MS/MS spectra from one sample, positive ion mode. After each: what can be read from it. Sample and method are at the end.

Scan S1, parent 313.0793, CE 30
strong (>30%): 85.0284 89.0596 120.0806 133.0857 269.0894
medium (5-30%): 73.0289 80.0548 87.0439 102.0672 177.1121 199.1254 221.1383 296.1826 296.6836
Precursor loses CO2 to 269.0894. By mass alone: 120.0806 C8H10N+, 89.0596 C4H9O2+, 87.0439 C4H7O2+, 85.0284 C4H5O2+, 73.0289 C3H5O2+. Formula candidates: C14H14N2NaO5+ (score 0.09, explains 66%). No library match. The spectrum may be mixed. It comes off at 430 s.

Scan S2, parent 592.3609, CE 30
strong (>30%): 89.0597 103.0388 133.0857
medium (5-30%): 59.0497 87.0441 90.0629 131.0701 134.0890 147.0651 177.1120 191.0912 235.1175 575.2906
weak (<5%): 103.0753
Likely HO-PEG13-OH, OCCOCCOCCOCCOCCOCCOCCOCCOCCOCCOCCOCCOCCO (C26H54O14, [M+H]+). Class: Organooxygen compounds. What was isolated is the M+1 isotope of that ion. (p = 0.89) The spectrum may be mixed. It comes off at 432 s.

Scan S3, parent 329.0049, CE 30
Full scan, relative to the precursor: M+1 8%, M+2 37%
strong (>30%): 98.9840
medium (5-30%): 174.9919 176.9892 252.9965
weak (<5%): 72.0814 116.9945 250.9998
Ion formula probably C9H19Cl3O4P+. What was isolated is the M+2 isotope of that ion. (p = 0.77). It comes off at 432 s.

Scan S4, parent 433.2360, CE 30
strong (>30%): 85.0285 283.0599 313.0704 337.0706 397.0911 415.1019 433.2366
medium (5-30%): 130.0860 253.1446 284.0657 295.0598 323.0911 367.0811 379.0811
Ion formula C20H37N2O6S+; adduct and structure open. A better scan would help confirm this. Some main peaks are unassigned, so the spectrum may be mixed. The spectrum may be mixed. It comes off at 433 s.

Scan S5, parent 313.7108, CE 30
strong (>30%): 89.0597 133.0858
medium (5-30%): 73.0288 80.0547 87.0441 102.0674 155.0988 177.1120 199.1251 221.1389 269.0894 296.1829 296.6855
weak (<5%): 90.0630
By mass alone: 89.0597 C4H9O2+, 87.0441 C4H7O2+, 73.0288 C3H5O2+. No confident formula. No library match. The spectrum may be mixed. It comes off at 434 s.

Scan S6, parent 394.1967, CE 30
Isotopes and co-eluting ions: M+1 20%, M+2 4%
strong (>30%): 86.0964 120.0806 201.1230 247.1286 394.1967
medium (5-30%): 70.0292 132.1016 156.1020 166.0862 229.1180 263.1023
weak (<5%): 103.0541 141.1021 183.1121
[M+H]+ of C19H27N3O6; a weak lead is Phe-Leu-Asp, CC(C)CC(NC(=O)C(N)Cc1ccccc1)C(=O)NC(CC(=O)O)C(=O)O or something close to it. Class: Carboxylic acids and derivatives. (p = 0.52). It comes off at 436 s.
Annotated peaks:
  70.0292: C3H4NO+
  86.0964: C5H12N+
  120.0806: C8H10N+
  132.1016: C6H14NO2+
  156.1020: C8H14NO2+
  166.0862: C9H12NO2+
  201.1230: C9H17N2O3+ (C10H11NO3 lost)
  229.1180: C10H17N2O4+ (C9H11NO2 lost)
  247.1286: C10H19N2O5+ (C9H9NO lost)
  263.1023: C13H15N2O4+ (C6H13NO2 lost)
  394.1967: precursor

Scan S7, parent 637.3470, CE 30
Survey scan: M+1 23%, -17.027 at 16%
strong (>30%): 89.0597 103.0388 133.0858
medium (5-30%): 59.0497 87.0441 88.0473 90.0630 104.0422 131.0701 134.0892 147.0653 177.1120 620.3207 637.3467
Precursor loses NH3 to 620.3207. By mass alone: 131.0701 C6H11O3+, 103.0388 C4H7O3+, 89.0597 C4H9O2+, 87.0441 C4H7O2+, 59.0497 C3H7O+. Formula candidates: C36H49N2O8+ (score 0.39, explains 76%). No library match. It comes off at 445 s.

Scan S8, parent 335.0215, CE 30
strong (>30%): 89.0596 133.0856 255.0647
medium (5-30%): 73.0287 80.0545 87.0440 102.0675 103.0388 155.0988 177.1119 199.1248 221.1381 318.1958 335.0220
Precursor loses SO3 to 255.0647. By mass alone: 103.0388 C4H7O3+, 89.0596 C4H9O2+, 87.0440 C4H7O2+, 73.0287 C3H5O2+. No confident formula. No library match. The spectrum may be mixed. It comes off at 450 s.

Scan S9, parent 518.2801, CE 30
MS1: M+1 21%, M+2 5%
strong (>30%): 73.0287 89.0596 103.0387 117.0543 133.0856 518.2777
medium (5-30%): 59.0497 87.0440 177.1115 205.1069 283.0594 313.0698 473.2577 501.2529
Ion C21H44NO13+, likely [M+NH4]+ of C21H40O13; structure open. Class: Carboxylic acids and derivatives. (p = 0.83). It comes off at 452 s.
Annotated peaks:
  59.0497: C3H7O+
  73.0287: C3H5O2+
  87.0440: C4H7O2+
  89.0596: C4H9O2+
  103.0387: C4H7O3+
  117.0543: C5H9O3+
  177.1115: C8H17O4+
  205.1069: C9H17O5+
  473.2577: C20H41O12+ (CH3NO lost)
  501.2529: C21H41O13+ (NH3 lost)
  518.2777: precursor
Candidates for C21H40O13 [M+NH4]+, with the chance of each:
  12% O=COCCOCCOCCOCCOCCOCCOCCOCCOCCOCC(=O)O (in silico)
  5% COC(=O)COCCOCCOCCOCCOCCOCCOCCOCCOCC(=O)O
  83% not listed

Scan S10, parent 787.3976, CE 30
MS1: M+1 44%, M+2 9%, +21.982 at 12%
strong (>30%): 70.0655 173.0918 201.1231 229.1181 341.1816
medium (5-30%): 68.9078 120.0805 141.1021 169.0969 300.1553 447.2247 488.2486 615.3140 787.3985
By mass alone: 173.0918 C7H13N2O3+, 169.0969 C8H13N2O2+, 141.1021 C7H13N2O+, 120.0805 C8H10N+, 70.0655 C4H8N+. No confident formula. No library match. It comes off at 454 s.

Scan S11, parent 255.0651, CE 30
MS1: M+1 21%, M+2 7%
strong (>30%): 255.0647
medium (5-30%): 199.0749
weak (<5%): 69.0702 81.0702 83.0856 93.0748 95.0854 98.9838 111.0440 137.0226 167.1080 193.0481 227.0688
Ion formula C15H11O4+; adduct and structure open. It comes off at 454 s.

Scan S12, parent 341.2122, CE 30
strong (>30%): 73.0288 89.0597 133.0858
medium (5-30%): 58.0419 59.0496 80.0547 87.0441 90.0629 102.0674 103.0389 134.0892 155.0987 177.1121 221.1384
By mass alone: 103.0389 C4H7O3+, 89.0597 C4H9O2+, 87.0441 C4H7O2+, 73.0288 C3H5O2+, 59.0496 C3H7O+. No confident formula. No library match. The spectrum may be mixed. It comes off at 456 s.

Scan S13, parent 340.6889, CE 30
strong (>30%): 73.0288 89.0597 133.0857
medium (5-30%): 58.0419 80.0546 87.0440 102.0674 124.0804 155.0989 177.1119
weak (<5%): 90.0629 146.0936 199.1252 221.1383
By mass alone: 89.0597 C4H9O2+, 87.0440 C4H7O2+, 73.0288 C3H5O2+. No confident formula. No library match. The spectrum may be mixed. It comes off at 457 s.

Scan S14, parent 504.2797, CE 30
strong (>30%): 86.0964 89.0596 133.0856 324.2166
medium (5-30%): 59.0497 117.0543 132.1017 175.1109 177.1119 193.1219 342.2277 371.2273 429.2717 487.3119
Ion formula probably C24H42NO10+. (p = 0.80) The spectrum may be mixed. It comes off at 460 s.
Annotated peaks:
  59.0497: C3H7O+
  86.0964: C5H12N+
  89.0596: C4H9O2+
  117.0543: C5H9O3+
  132.1017: C6H14NO2+
  175.1109: C12H15O+
  177.1119: C8H17O4+
  193.1219: C12H17O2+
  324.2166: C18H30NO4+ (C6H12O6 lost)
  342.2277: C18H32NO5+ (C6H10O5 lost)
  371.2273: C16H35O9+ (C8H7NO lost)
  429.2717: C22H39NO7+•

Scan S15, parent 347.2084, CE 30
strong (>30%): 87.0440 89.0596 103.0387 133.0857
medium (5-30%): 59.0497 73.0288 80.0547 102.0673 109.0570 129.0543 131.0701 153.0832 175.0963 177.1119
By mass alone: 131.0701 C6H11O3+, 129.0543 C6H9O3+, 103.0387 C4H7O3+, 89.0596 C4H9O2+, 87.0440 C4H7O2+, 73.0288 C3H5O2+, 59.0497 C3H7O+. No confident formula. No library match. The spectrum may be mixed. It comes off at 460 s.

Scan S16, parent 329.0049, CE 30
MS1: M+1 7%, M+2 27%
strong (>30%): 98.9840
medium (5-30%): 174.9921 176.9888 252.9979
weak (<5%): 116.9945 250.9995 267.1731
Ion formula probably C9H19Cl3O4P+. What was isolated is the M+2 isotope of that ion. (p = 0.77). It comes off at 462 s.

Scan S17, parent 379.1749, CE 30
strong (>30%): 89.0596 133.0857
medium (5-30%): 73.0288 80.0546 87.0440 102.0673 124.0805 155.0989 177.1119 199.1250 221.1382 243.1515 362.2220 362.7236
Ion C20H27O7+, likely [M+H]+ of C20H26O7; structure open. (p = 0.89) The spectrum may be mixed. It comes off at 464 s.
Annotated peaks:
  73.0288: C3H5O2+
  87.0440: C4H7O2+
  89.0596: C4H9O2+
  177.1119: C8H17O4+
  221.1382: C10H21O5+ (C10H6O2 lost)

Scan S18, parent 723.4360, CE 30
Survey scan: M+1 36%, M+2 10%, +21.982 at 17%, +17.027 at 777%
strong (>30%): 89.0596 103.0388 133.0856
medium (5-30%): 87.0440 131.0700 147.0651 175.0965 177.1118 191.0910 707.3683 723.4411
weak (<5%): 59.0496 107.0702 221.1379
[M+H]+ of C32H66O17; best candidate, uncertain: HO-PEG16-OH, OCCOCCOCCOCCOCCOCCOCCOCCOCCOCCOCCOCCOCCOCCOCCOCCO. Class: Organooxygen compounds. (p = 0.66). It comes off at 467 s.
Annotated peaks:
  59.0496: C3H7O+
  87.0440: C4H7O2+
  89.0596: C4H9O2+
  103.0388: C4H7O3+
  107.0702: C4H11O3+
  131.0700: C6H11O3+
  147.0651: C6H11O4+
  175.0965: C8H15O4+
  177.1118: C8H17O4+
  191.0910: C8H15O5+
  221.1379: C10H21O5+
  723.4411: precursor
Candidates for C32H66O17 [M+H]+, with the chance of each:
  66% HO-PEG16-OH, OCCOCCOCCOCCOCCOCCOCCOCCOCCOCCOCCOCCOCCOCCOCCOCCO
  34% not listed

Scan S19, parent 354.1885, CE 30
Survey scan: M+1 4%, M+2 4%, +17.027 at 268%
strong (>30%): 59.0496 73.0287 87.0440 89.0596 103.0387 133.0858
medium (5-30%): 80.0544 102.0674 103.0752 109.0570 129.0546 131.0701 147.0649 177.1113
By mass alone: 131.0701 C6H11O3+, 129.0546 C6H9O3+, 103.0752 C5H11O2+, 103.0387 C4H7O3+, 89.0596 C4H9O2+, 87.0440 C4H7O2+, 73.0287 C3H5O2+, 59.0496 C3H7O+. Formula candidates: C16H29NNaO6+ (score 0.09, explains 90%). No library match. It comes off at 470 s.

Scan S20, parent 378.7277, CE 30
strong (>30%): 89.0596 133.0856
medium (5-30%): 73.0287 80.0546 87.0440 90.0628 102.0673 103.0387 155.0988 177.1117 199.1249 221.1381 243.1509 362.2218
By mass alone: 103.0387 C4H7O3+, 89.0596 C4H9O2+, 87.0440 C4H7O2+, 73.0287 C3H5O2+. No confident formula. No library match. The spectrum may be mixed. It comes off at 472 s.

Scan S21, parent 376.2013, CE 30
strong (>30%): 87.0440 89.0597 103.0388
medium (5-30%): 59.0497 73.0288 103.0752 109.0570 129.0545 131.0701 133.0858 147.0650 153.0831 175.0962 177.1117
Probably not a sample metabolite as such: magnesium adduct ion, MgC13H33N2O7Na+. (p = 0.59) The spectrum may be mixed. It comes off at 478 s.

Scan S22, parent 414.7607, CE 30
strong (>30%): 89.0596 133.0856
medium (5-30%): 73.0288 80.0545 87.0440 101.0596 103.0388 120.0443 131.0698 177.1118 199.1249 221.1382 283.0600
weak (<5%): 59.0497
By mass alone: 103.0388 C4H7O3+, 101.0596 C5H9O2+, 89.0596 C4H9O2+, 87.0440 C4H7O2+, 73.0288 C3H5O2+. No confident formula. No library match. The spectrum may be mixed. It comes off at 480 s.

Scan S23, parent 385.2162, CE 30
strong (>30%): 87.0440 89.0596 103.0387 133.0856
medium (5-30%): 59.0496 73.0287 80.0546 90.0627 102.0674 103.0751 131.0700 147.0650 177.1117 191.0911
By mass alone: 131.0700 C6H11O3+, 103.0751 C5H11O2+, 103.0387 C4H7O3+, 89.0596 C4H9O2+, 87.0440 C4H7O2+, 73.0287 C3H5O2+, 59.0496 C3H7O+. No confident formula. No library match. The spectrum may be mixed. It comes off at 482 s.

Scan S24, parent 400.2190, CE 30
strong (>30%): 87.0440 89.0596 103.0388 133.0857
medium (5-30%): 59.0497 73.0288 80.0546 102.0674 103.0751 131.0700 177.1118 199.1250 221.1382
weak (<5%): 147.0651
By mass alone: 131.0700 C6H11O3+, 103.0751 C5H11O2+, 103.0388 C4H7O3+, 89.0596 C4H9O2+, 87.0440 C4H7O2+, 73.0288 C3H5O2+, 59.0497 C3H7O+. No confident formula. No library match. The spectrum may be mixed. It comes off at 484 s.

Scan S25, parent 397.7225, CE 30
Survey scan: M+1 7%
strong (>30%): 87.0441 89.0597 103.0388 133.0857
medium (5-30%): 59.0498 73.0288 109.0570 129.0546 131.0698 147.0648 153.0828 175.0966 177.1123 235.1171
By mass alone: 129.0546 C6H9O3+, 103.0388 C4H7O3+, 89.0597 C4H9O2+, 87.0441 C4H7O2+, 73.0288 C3H5O2+, 59.0498 C3H7O+. No confident formula. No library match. It comes off at 486 s.

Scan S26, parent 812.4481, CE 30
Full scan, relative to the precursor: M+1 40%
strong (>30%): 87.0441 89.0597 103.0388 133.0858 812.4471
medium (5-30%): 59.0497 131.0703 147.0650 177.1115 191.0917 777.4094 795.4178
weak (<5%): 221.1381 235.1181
By mass alone: 131.0703 C6H11O3+, 103.0388 C4H7O3+, 89.0597 C4H9O2+, 87.0441 C4H7O2+, 59.0497 C3H7O+. No confident formula. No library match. It comes off at 486 s.

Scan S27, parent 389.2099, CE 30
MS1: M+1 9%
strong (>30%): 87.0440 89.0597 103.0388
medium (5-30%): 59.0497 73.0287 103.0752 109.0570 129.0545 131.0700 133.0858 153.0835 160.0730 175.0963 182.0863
By mass alone: 131.0700 C6H11O3+, 129.0545 C6H9O3+, 103.0752 C5H11O2+, 103.0388 C4H7O3+, 89.0597 C4H9O2+, 87.0440 C4H7O2+, 73.0287 C3H5O2+, 59.0497 C3H7O+. Formula candidates: C18H33N2O5S+ (score 0.13, explains 79%). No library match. It comes off at 487 s.

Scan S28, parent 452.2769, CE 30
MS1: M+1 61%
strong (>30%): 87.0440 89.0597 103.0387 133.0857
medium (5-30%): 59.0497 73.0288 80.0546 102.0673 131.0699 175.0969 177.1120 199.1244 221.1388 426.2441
By mass alone: 131.0699 C6H11O3+, 103.0387 C4H7O3+, 89.0597 C4H9O2+, 87.0440 C4H7O2+, 73.0288 C3H5O2+, 59.0497 C3H7O+. No confident formula. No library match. It comes off at 488 s.

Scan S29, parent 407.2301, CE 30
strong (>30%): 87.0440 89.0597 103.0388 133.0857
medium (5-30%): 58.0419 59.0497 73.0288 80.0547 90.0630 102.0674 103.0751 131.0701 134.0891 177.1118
By mass alone: 131.0701 C6H11O3+, 103.0751 C5H11O2+, 103.0388 C4H7O3+, 89.0597 C4H9O2+, 87.0440 C4H7O2+, 73.0288 C3H5O2+, 59.0497 C3H7O+. No confident formula. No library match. The spectrum may be mixed. It comes off at 490 s.

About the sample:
MS platform: Thermo Scientific Q Exactive Plus
